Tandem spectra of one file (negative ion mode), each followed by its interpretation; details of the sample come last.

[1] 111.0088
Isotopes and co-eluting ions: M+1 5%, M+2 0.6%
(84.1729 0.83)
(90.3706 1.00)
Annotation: Ion formula probably C5H3O3-. May be an in-source fragment. Much of the strong signal is not assigned to this ion. tR 52 s. CE 15.

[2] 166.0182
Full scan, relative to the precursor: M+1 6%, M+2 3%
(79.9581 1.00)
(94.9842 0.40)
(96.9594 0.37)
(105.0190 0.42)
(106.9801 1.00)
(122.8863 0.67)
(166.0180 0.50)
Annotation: C4H8NO4S-; most likely C4H9NO4S as [M-H]-. No structure assigned. (p = 0.88). tR 48 s. CE 15.
Chance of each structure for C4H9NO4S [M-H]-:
  N-Acetyltaurine, CC(=O)NCCS(=O)(=O)O: 0.46
  2-ethanimidoyloxyethanesulfonic acid, CC(=N)OCCS(=O)(=O)O: 0.04
  none of these: 0.50
Assigned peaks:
  m/z 166.0180 C4H8NO4S- precursor
  m/z 106.9801 C2H3O3S- loss of C2H5NO
  m/z 105.0190 C3H5O4- loss of CH3NS
  m/z 96.9594 HO4S- loss of C4H7N

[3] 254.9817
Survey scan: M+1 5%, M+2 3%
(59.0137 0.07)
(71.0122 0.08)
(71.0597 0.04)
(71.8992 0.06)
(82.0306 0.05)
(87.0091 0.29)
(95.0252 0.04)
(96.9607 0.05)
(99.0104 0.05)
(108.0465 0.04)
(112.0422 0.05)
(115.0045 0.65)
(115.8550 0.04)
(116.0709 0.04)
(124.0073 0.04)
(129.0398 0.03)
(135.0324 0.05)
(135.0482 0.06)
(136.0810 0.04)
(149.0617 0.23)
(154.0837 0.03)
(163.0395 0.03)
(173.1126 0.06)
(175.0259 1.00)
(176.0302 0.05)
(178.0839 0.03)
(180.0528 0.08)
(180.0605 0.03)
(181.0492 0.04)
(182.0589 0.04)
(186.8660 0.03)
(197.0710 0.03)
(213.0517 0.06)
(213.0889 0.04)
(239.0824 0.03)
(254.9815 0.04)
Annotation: C6H7O9S-; most likely C6H8O9S as [M-H]-. No structure assigned. This scan alone may not settle the call. (p = 0.70). tR 50 s. CE 15.
Chance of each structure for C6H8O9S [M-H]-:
  ascorbic acid 2-sulfate, O=C1OC(C(O)CO)C(O)=C1OS(=O)(=O)O: 0.21
  none of these: 0.79
Assigned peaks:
  m/z 254.9815 C6H7O9S- precursor
  m/z 175.0259 C6H7O6- loss of SO3
  m/z 115.0045 C4H3O4-
  m/z 96.9607 HO4S-
  m/z 87.0091 C3H3O3-
  m/z 59.0137 C2H3O2-

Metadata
Acquired on: Waters SYNAPT G2-S
